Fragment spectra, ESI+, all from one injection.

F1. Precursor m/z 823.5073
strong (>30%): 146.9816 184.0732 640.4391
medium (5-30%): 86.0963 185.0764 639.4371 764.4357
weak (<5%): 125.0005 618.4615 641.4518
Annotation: Composition C46H74NNaO8P+; not identified further. Class: Glycerophospholipids. What was isolated is the M+1 isotope of that ion. Eluted at 6.0 min. Collision energy 30.

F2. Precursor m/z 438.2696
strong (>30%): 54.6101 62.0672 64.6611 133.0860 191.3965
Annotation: Ion formula probably C20H40NO9+. A better scan would help confirm this. Much of the strong signal is not assigned to this ion. The spectrum may be mixed. Eluted at 6.0 min. Collision energy 30.

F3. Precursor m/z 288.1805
strong (>30%): 88.0756 [C4H10NO+] 106.0859 [C4H12NO2+]
medium (5-30%): 68.7984 79.6800 88.1308 210.7623 230.5715
Annotation: Composition C14H26NO5+; not identified further. The spectrum may be mixed. Eluted at 6.0 min. Collision energy 30.

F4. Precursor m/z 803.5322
strong (>30%): 184.0732 [C5H15NO4P+]
medium (5-30%): 185.0767 186.0777 768.4915
weak (<5%): 86.0963 [C5H12N+]
Annotation: Ion formula probably C45H76N2O8P+. Another ion of the same compound would help confirm this. Eluted at 6.0 min. Collision energy 30.

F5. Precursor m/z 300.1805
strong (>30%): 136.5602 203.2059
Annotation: Ion formula probably C15H26NO5+. A better scan would help confirm this. Much of the strong signal is not assigned to this ion. Eluted at 6.0 min. Collision energy 30.

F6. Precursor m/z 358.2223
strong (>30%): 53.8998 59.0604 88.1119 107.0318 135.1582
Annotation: Ion formula probably C18H32NO6+. A better scan would help confirm this. Much of the strong signal is not assigned to this ion. The spectrum may be mixed. Eluted at 6.0 min. Collision energy 30.

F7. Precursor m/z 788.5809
strong (>30%): 184.0732 [C5H15NO4P+]
Annotation: Ion formula probably C43H83NO9P+. Eluted at 6.0 min. Collision energy 30.

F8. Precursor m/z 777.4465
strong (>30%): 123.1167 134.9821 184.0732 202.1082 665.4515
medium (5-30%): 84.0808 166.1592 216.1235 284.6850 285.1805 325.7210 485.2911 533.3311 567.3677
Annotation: Low-mass fragments fit 123.1167 C9H15+, 84.0808 C5H10N+. Formula: undetermined. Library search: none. The spectrum may be mixed. Eluted at 6.0 min. Collision energy 30.

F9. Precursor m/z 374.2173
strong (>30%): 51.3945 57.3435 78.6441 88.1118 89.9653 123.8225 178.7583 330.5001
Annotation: Ion formula probably C18H32NO7+. A better scan would help confirm this. Much of the strong signal is not assigned to this ion. The spectrum may be mixed. Eluted at 6.0 min. Collision energy 30.

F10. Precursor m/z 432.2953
strong (>30%): 88.1120 [C5H14N+]
medium (5-30%): 68.2964 416.9780
Annotation: Ion formula probably C22H42NO7+. A better scan would help confirm this. The spectrum may be mixed. Eluted at 6.0 min. Collision energy 30.

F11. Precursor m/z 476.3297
strong (>30%): 347.1773 [C20H28O3P+] 403.2401 [C24H36O3P+]
medium (5-30%): 59.0603 88.1117 247.0833 291.1148 [C16H20O3P+] 459.3065
Annotation: Tentatively bis(2,4-ditert-butylphenyl) hydrogen phosphite, CC(C)(C)c1ccc(OP(O)Oc2ccc(C(C)(C)C)cc2C(C)(C)C)c(C(C)(C)C)c1 (C28H43O3P, [M+NH4]+). Eluted at 6.0 min. Collision energy 30.
Chance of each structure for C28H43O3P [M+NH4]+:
- bis(2,4-ditert-butylphenyl) hydrogen phosphite, CC(C)(C)c1ccc(OP(O)Oc2ccc(C(C)(C)C)cc2C(C)(C)C)c(C(C)(C)C)c1 (53%)
- none of these (47%)

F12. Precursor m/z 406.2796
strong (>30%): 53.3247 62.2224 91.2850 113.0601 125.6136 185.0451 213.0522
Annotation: Ion formula probably C20H40NO7+. A better scan would help confirm this. Much of the strong signal is not assigned to this ion. The spectrum may be mixed. Eluted at 6.0 min. Collision energy 30.

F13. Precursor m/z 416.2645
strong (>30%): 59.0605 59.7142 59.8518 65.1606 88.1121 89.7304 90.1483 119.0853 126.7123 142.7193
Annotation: Ion formula probably C21H38NO7+. Another ion of the same compound would help confirm this. Much of the strong signal is not assigned to this ion. The spectrum may be mixed. Eluted at 6.0 min. Collision energy 30.

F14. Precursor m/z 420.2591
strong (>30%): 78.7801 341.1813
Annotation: Ion formula probably C20H38NO8+. A better scan would help confirm this. Eluted at 6.1 min. Collision energy 30.

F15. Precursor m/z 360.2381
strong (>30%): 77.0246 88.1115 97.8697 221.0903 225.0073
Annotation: Ion formula probably C18H34NO6+. A better scan would help confirm this. The spectrum may be mixed. Eluted at 6.1 min. Collision energy 30.

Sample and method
Mass spectrometer: Thermo Orbitrap ID-X Tribrid
This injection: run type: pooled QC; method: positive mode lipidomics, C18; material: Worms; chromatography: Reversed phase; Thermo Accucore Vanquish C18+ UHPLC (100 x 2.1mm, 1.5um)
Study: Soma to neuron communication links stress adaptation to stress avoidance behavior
